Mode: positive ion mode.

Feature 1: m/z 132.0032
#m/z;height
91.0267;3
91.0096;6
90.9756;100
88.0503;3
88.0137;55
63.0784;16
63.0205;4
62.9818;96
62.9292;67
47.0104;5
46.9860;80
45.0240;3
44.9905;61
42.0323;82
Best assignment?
Reads as inorganic or metal-containing ion. (p = 0.80). RT = 2.2 min

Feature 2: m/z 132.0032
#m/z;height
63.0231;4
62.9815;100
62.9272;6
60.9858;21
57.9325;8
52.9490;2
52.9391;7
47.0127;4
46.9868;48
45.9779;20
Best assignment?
Reads as inorganic or metal-containing ion. (p = 0.80). RT = 2.2 min

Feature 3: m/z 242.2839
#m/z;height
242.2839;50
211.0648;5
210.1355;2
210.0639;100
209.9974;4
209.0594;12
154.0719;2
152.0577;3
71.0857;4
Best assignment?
Ion formula C16H36N+; adduct and structure open. Much of the strong signal is not assigned to this ion. RT = 2.2 min

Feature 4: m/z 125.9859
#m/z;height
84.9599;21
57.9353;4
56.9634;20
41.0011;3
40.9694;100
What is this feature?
Reads as inorganic or metal-containing ion. (p = 0.80). RT = 2.2 min

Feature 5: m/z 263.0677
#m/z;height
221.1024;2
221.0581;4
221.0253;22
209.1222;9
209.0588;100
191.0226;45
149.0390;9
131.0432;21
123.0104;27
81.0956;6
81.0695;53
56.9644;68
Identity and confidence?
Ion formula C15H12NaO3+; adduct and structure open. A better scan would help confirm this. Much of the strong signal is not assigned to this ion. RT = 2.2 min

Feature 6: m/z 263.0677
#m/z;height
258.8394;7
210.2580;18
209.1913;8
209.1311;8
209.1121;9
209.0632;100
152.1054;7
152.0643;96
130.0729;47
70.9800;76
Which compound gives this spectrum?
Ion formula probably C15H12NaO3+. A better scan would help confirm this. Much of the strong signal is not assigned to this ion. RT = 2.2 min

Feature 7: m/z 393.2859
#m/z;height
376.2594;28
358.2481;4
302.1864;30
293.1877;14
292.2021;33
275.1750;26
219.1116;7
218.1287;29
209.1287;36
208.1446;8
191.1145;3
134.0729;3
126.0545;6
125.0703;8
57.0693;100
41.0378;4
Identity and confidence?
[M+NH4]+ of C21H33N3O3, probably CC(C)(C)C(=O)Nc1cc(NC(=O)C(C)(C)C)cc(NC(=O)C(C)(C)C)c1. (p = 0.71). RT = 2.2 min.
Peaks: 57.0693 C4H9+ (*C(C)(C)C) | 125.0703 C6H9N2O+ | 126.0545 C6H8NO2+ | 208.1446 C11H18N3O+ (loss of C10H19NO2) | 209.1287 C11H17N2O2+ (loss of C10H20N2O) | 218.1287 C12H16N3O+ (loss of C9H21NO2) | 219.1116 C12H15N2O2+ (loss of C9H22N2O) | 275.1750 C16H23N2O2+ (*c1cc(NC(=O)C(C)(C)C)cc(NC(=O)C(C)(C)C)c1) | 292.2021 C16H26N3O2+ (*Nc1cc(NC(=O)C(C)(C)C)cc(NC(=O)C(C)(C)C)c1) | 293.1877 C19H23N3+• | 302.1864 C19H26O3+• | 358.2481 C21H32N3O2+ (loss of H2O + NH3) | 376.2594 C21H34N3O3+ (loss of NH3)
Chance of each structure for C21H33N3O3 [M+NH4]+: CC(C)(C)C(=O)Nc1cc(NC(=O)C(C)(C)C)cc(NC(=O)C(C)(C)C)c1 (71%) | CC(C)(C)C(=O)Nc1cccc(NC(=O)C(C)(C)C)c1NC(=O)C(C)(C)C (4%) | other (25%)

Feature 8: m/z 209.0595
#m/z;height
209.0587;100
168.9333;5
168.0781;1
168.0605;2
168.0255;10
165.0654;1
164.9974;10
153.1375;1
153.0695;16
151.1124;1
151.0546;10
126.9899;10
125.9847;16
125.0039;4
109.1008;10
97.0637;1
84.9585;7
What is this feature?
Ion formula probably C14H9O2+. RT = 2.2 min

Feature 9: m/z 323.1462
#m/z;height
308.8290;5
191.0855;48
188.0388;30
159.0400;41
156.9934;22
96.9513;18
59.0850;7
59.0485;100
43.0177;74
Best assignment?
Ion formula probably C15H24NaO6+. A better scan would help confirm this. (p = 0.81). RT = 2.3 min.
Peaks: 43.0177 C2H3O+ | 59.0485 C3H7O+ | 59.0850 C4H11+
Chance of each structure for C15H24O6 [M+Na]+: 2-[2-(2-prop-2-enoyloxypropoxy)propoxy]propyl prop-2-enoate, C=CC(=O)OCC(C)OCC(C)OCC(C)OC(=O)C=C (13%) | other (87%)

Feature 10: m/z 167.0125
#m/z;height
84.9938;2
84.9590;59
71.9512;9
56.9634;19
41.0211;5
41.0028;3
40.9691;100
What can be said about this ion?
Reads as inorganic or metal-containing ion. (p = 0.80). RT = 2.3 min

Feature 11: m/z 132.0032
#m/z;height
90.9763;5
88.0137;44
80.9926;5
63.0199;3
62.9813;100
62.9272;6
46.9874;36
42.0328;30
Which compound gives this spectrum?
Reads as inorganic or metal-containing ion. (p = 0.80). RT = 2.3 min

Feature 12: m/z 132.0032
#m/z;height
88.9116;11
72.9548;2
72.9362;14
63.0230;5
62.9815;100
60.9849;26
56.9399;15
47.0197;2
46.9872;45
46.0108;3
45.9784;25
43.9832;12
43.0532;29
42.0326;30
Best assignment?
Reads as inorganic or metal-containing ion. (p = 0.80). RT = 2.3 min

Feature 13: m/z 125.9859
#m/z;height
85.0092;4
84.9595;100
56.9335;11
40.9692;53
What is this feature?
Reads as inorganic or metal-containing ion. (p = 0.80). RT = 2.4 min

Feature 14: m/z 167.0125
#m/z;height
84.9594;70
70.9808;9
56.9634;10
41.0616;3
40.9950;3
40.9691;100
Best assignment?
Reads as inorganic or metal-containing ion. (p = 0.80). RT = 2.4 min

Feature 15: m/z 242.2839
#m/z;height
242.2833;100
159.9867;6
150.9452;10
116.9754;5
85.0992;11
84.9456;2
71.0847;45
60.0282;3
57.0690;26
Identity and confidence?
Ion formula C16H36N+; adduct and structure open. A better scan would help confirm this. (p = 0.97). RT = 2.4 min.
Peaks: 57.0690 C4H9+ (loss of C12H27N) | 71.0847 C5H11+ (loss of C11H25N) | 242.2833 C16H36N+ precursor

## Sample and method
Source: Thapsia garganica
Preparation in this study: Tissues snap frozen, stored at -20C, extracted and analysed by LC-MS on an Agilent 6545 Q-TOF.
Title: Thapsia Chemical Defense
Repository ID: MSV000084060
